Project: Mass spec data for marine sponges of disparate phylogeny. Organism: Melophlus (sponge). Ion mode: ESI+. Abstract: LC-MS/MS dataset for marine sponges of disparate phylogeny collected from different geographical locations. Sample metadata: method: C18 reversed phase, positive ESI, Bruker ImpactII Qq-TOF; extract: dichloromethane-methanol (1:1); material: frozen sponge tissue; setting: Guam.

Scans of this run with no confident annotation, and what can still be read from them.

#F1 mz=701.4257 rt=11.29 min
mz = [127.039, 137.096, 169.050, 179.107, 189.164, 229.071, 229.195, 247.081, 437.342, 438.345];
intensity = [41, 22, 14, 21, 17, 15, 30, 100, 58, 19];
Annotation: C40H61O10+; most likely C40H60O10 as [M+H]+. No structure assigned. Estimated probability 0.87.
Assigned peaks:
- 127.039 C6H7O3+
- 137.096 C9H13O+
- 169.050 C8H9O4+
- 179.107 C11H15O2+
- 189.164 C14H21+
- 229.071 C10H13O6+
- 229.195 C17H25+
- 247.081 C10H15O7+
- 437.342 C30H45O2+

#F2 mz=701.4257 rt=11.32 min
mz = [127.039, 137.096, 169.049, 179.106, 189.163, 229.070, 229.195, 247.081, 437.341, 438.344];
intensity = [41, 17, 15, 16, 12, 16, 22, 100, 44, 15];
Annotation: C40H61O10+; most likely C40H60O10 as [M+H]+. No structure assigned. Estimated probability 0.87.
Assigned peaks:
- 127.039 C6H7O3+
- 137.096 C9H13O+
- 169.049 C8H9O4+
- 179.106 C11H15O2+
- 189.163 C14H21+
- 229.070 C10H13O6+
- 229.195 C17H25+
- 247.081 C10H15O7+
- 437.341 C30H45O2+

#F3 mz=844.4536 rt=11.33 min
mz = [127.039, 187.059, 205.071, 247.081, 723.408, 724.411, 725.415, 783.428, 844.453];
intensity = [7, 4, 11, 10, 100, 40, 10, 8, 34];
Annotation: C44H68NaO14+; most likely C44H68O14 as [M+Na]+. No structure assigned. The selected precursor is its M+1 isotope peak. Estimated probability 0.88.

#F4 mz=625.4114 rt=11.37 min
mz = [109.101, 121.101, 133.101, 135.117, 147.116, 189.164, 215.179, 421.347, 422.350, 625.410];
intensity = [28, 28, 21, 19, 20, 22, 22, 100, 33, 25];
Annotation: Ion formula probably C38H57O7+. Estimated probability 0.78.
Assigned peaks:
- 109.101 C8H13+
- 121.101 C9H13+
- 133.101 C10H13+
- 135.117 C10H15+
- 147.116 C11H15+
- 189.164 C14H21+
- 215.179 C16H23+
- 421.347 C30H45O+
- 625.410 C38H57O7+ precursor

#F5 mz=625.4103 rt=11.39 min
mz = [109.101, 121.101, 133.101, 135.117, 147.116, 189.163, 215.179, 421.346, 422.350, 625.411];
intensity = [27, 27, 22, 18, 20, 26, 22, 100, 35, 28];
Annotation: Ion formula probably C38H57O7+. Estimated probability 0.78.
Assigned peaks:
- 109.101 C8H13+
- 121.101 C9H13+
- 133.101 C10H13+
- 135.117 C10H15+
- 147.116 C11H15+
- 189.163 C14H21+
- 215.179 C16H23+
- 421.346 C30H45O+
- 625.411 C38H57O7+ precursor

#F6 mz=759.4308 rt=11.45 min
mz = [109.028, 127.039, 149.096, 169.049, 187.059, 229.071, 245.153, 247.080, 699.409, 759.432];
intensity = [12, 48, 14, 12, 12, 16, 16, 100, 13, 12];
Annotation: Ion formula probably C42H63O12+. Estimated probability 0.80.
Assigned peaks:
- 109.028 C6H5O2+
- 127.039 C6H7O3+
- 149.096 C10H13O+
- 169.049 C8H9O4+
- 187.059 C8H11O5+
- 229.071 C10H13O6+
- 245.153 C16H21O2+
- 247.080 C10H15O7+
- 699.409 C40H59O10+ loss of C2H4O2
- 759.432 C42H63O12+ precursor

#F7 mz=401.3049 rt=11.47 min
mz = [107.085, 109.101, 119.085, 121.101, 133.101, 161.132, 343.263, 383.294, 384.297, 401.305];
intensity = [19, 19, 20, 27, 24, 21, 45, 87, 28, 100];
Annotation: C26H41O3+; most likely C26H40O3 as [M+H]+. No structure assigned. Estimated probability 0.78.
Ranked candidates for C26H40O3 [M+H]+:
- Inecalcitol, CC(CC#CC(C)(C)O)C1CCC2C(=CC=C3CC(O)CC(O)C3)CCCC21C: 17%
- CC1(C)C(O)CCC23CC24CCC2(C)C5CCC(C=O)OC5CC2(C)C4CCC13: 7%
- CC(=O)C12CCCCC1CC1C3CC(C)C4(O)CC(=O)CCC4(C)C3CCC12C: 3%
- other: 73%
Assigned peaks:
- 107.085 C8H11+
- 109.101 C8H13+
- 119.085 C9H11+
- 121.101 C9H13+
- 133.101 C10H13+
- 161.132 C12H17+
- 343.263 C23H35O2+ loss of C3H6O
- 383.294 C26H39O2+ loss of H2O
- 401.305 C26H41O3+ precursor

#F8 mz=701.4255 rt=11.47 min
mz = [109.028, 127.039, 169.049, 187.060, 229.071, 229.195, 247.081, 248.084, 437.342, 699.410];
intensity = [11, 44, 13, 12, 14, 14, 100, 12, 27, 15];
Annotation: C40H61O10+; most likely C40H60O10 as [M+H]+. No structure assigned. Estimated probability 0.87.
Assigned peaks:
- 109.028 C6H5O2+
- 127.039 C6H7O3+
- 169.049 C8H9O4+
- 187.060 C8H11O5+
- 229.071 C10H13O6+
- 229.195 C17H25+
- 247.081 C10H15O7+
- 437.342 C30H45O2+

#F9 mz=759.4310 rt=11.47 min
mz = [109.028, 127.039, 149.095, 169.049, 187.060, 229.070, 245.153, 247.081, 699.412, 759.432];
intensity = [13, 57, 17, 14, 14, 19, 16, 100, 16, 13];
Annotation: Ion formula probably C42H63O12+. Estimated probability 0.80.
Assigned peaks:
- 109.028 C6H5O2+
- 127.039 C6H7O3+
- 149.095 C10H13O+
- 169.049 C8H9O4+
- 187.060 C8H11O5+
- 229.070 C10H13O6+
- 245.153 C16H21O2+
- 247.081 C10H15O7+
- 699.412 C40H59O10+ loss of C2H4O2
- 759.432 C42H63O12+ precursor

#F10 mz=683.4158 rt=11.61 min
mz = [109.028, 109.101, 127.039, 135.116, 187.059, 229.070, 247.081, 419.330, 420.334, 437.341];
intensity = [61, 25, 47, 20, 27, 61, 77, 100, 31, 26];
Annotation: Ion formula probably C40H59O9+. Estimated probability 0.87.
Assigned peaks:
- 109.028 C6H5O2+
- 109.101 C8H13+
- 127.039 C6H7O3+
- 135.116 C10H15+
- 187.059 C8H11O5+
- 229.070 C10H13O6+
- 247.081 C10H15O7+
- 419.330 C30H43O+
- 437.341 C30H45O2+

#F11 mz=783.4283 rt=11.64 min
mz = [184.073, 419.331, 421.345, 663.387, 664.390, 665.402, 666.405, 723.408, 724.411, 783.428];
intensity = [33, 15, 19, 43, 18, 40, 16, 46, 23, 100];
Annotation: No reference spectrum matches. No confident formula. Precursor loses C2H4O2 to 723.408.

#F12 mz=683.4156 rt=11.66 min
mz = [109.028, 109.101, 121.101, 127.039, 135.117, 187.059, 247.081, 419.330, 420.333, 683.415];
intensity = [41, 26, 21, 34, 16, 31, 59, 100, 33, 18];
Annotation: Ion formula probably C40H59O9+. Estimated probability 0.87.
Assigned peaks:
- 109.028 C6H5O2+
- 109.101 C8H13+
- 121.101 C9H13+
- 127.039 C6H7O3+
- 135.117 C10H15+
- 187.059 C8H11O5+
- 247.081 C10H15O7+
- 419.330 C30H43O+
- 683.415 C40H59O9+ precursor

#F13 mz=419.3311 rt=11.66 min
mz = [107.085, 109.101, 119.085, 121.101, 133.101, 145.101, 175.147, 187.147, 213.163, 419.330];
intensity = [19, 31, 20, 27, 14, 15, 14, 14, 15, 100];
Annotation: Ion formula probably C30H43O+. Estimated probability 0.76.
Assigned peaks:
- 107.085 C8H11+
- 109.101 C8H13+
- 119.085 C9H11+
- 121.101 C9H13+
- 133.101 C10H13+
- 145.101 C11H13+
- 175.147 C13H19+
- 187.147 C14H19+
- 213.163 C16H21+
- 419.330 C30H43O+ precursor

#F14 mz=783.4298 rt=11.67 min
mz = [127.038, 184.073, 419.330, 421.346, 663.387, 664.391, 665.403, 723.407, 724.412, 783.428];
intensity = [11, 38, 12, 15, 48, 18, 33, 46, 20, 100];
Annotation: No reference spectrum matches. No confident formula. Precursor loses C2H4O2 to 723.407.

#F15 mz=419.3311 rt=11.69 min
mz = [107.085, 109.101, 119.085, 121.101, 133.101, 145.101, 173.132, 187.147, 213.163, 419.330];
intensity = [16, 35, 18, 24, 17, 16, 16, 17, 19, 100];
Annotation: Ion formula probably C30H43O+. Estimated probability 0.76.
Assigned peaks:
- 107.085 C8H11+
- 109.101 C8H13+
- 119.085 C9H11+
- 121.101 C9H13+
- 133.101 C10H13+
- 145.101 C11H13+
- 173.132 C13H17+
- 187.147 C14H19+
- 213.163 C16H21+
- 419.330 C30H43O+ precursor

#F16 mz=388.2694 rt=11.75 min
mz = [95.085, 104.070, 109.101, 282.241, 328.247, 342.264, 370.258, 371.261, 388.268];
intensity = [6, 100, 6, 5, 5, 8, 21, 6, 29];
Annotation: Ion formula probably C20H38NO6+. Estimated probability 0.68.
Assigned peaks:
- 95.085 C7H11+
- 104.070 C4H10NO2+
- 109.101 C8H13+
- 282.241 C17H32NO2+
- 328.247 C18H34NO4+ loss of C2H4O2
- 342.264 C19H36NO4+ loss of CH2O2
- 370.258 C20H36NO5+ loss of H2O
- 388.268 C20H38NO6+ precursor

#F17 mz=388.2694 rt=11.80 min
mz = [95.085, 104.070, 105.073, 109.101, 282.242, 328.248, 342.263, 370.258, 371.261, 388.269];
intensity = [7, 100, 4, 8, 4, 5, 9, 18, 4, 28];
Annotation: Ion formula probably C20H38NO6+. Estimated probability 0.68.
Assigned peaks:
- 95.085 C7H11+
- 104.070 C4H10NO2+
- 109.101 C8H13+
- 282.242 C17H32NO2+
- 328.248 C18H34NO4+ loss of C2H4O2
- 342.263 C19H36NO4+ loss of CH2O2
- 370.258 C20H36NO5+ loss of H2O
- 388.269 C20H38NO6+ precursor

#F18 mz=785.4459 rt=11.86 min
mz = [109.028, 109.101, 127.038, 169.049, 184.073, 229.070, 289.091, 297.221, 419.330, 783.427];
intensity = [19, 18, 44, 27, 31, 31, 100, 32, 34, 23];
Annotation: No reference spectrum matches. No confident formula. By mass alone: 109.101 C8H13+.

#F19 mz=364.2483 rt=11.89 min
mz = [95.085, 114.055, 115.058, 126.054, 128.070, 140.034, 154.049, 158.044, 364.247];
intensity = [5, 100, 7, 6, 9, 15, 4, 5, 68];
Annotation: C21H34NO4+; most likely C21H33NO4 as [M+H]+. No structure assigned. Estimated probability 0.87.
Assigned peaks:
- 95.085 C7H11+
- 114.055 C5H8NO2+
- 128.070 C6H10NO2+
- 140.034 C6H6NO3+
- 154.049 C7H8NO3+
- 158.044 C6H8NO4+
- 364.247 C21H34NO4+ precursor

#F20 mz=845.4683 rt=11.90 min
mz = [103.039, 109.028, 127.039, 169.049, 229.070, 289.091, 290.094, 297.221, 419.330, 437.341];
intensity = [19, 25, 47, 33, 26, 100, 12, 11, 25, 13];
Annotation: Ion formula probably C46H69O14+. Estimated probability 0.78.
Assigned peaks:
- 103.039 C4H7O3+
- 109.028 C6H5O2+
- 127.039 C6H7O3+
- 169.049 C8H9O4+
- 229.070 C10H13O6+
- 289.091 C12H17O8+
- 297.221 C21H29O+
- 419.330 C30H43O+
- 437.341 C30H45O2+

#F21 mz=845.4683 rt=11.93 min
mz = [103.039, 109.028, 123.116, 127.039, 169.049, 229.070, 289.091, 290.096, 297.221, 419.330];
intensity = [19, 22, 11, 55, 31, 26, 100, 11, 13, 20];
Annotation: Ion formula probably C46H69O14+. Estimated probability 0.78.
Assigned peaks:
- 103.039 C4H7O3+
- 109.028 C6H5O2+
- 123.116 C9H15+
- 127.039 C6H7O3+
- 169.049 C8H9O4+
- 229.070 C10H13O6+
- 289.091 C12H17O8+
- 297.221 C21H29O+
- 419.330 C30H43O+

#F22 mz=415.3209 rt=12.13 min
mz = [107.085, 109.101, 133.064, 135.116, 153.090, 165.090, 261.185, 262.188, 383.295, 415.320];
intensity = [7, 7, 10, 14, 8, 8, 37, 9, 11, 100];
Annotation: C27H43O3+; most likely C27H42O3 as [M+H]+. No structure assigned. Estimated probability 0.85.
Assigned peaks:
- 107.085 C8H11+
- 109.101 C8H13+
- 133.064 C9H9O+
- 135.116 C10H15+
- 153.090 C9H13O2+
- 165.090 C10H13O2+
- 261.185 C17H25O2+
- 383.295 C26H39O2+ loss of CH4O
- 415.320 C27H43O3+ precursor

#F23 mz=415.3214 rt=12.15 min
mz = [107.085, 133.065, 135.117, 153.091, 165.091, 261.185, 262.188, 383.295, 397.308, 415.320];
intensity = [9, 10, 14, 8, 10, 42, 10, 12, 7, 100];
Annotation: C27H43O3+; most likely C27H42O3 as [M+H]+. No structure assigned. Estimated probability 0.85.
Assigned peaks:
- 107.085 C8H11+
- 133.065 C9H9O+
- 135.117 C10H15+
- 153.091 C9H13O2+
- 165.091 C10H13O2+
- 261.185 C17H25O2+
- 383.295 C26H39O2+ loss of CH4O
- 397.308 C27H41O2+ loss of H2O
- 415.320 C27H43O3+ precursor

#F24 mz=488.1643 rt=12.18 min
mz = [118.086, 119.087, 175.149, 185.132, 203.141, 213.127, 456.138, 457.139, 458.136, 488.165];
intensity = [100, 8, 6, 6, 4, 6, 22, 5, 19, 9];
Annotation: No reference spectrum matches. No confident formula. Precursor loses CH4O to 456.138. By mass alone: 118.086 C5H12NO2+.

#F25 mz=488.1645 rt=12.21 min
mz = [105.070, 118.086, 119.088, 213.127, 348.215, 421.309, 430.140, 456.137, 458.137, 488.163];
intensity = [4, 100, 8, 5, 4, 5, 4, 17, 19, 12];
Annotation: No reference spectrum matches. No confident formula. Precursor loses CH4O to 456.137. By mass alone: 118.086 C5H12NO2+.

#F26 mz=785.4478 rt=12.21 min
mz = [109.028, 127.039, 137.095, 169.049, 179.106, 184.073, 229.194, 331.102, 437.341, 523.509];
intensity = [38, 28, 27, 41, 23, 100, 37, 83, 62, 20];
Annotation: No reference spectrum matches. No confident formula.

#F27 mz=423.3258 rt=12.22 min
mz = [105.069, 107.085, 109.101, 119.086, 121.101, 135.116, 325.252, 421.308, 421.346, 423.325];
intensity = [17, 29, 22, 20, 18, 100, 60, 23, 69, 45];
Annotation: C29H43O2+; most likely C29H42O2 as [M+H]+. No structure assigned. Estimated probability 0.87.
Assigned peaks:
- 105.069 C8H9+
- 107.085 C8H11+
- 109.101 C8H13+
- 119.086 C9H11+
- 121.101 C9H13+
- 135.116 C10H15+
- 325.252 C23H33O+ loss of C6H10O
- 423.325 C29H43O2+ precursor

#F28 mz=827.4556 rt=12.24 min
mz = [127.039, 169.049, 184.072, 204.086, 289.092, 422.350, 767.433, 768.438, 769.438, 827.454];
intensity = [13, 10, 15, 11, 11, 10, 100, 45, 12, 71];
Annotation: Ion formula probably C44H68NaO13+. Estimated probability 0.74.
Ranked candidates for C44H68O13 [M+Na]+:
- CC(=O)OC1CC2(C)C3(C)CCC4C(C)(CO)C(OC5OC(C)C(O)C(OC6C=C(O)C(O)C(CO)O6)C5O)CCC4(C)C3C=CC23OCC12CCC(C)(C)CC23 (in silico): 7%
- C=C1OC(=O)C(C(O)C(OC)C2C(C=C(CO)C3CCC(C)C(C(C)=CCC4OC(C)(C5CCC(C(O)CC)O5)CC4C)O3)CC(C)C(OC(C)=O)C2CO)C1=O (in silico): 4%
- other: 89%
Assigned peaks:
- 127.039 C6H7O3+
- 169.049 C8H9O4+
- 767.433 C42H64NaO11+ loss of C2H4O2
- 827.454 C44H68NaO13+ precursor

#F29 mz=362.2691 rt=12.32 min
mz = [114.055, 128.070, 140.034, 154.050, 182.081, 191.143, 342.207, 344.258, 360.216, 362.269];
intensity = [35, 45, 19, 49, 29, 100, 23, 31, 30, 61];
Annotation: C22H36NO3+; most likely C22H35NO3 as [M+H]+. No structure assigned. Estimated probability 0.85.
Assigned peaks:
- 114.055 C5H8NO2+
- 128.070 C6H10NO2+
- 140.034 C6H6NO3+
- 154.050 C7H8NO3+
- 182.081 C9H12NO3+
- 191.143 C13H19O+
- 344.258 C22H34NO2+ loss of H2O
- 362.269 C22H36NO3+ precursor

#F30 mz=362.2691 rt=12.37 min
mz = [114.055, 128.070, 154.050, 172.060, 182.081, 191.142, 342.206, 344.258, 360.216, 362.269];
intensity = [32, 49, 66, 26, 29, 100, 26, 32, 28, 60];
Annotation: C22H36NO3+; most likely C22H35NO3 as [M+H]+. No structure assigned. Estimated probability 0.85.
Assigned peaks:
- 114.055 C5H8NO2+
- 128.070 C6H10NO2+
- 154.050 C7H8NO3+
- 182.081 C9H12NO3+
- 191.142 C13H19O+
- 344.258 C22H34NO2+ loss of H2O
- 362.269 C22H36NO3+ precursor
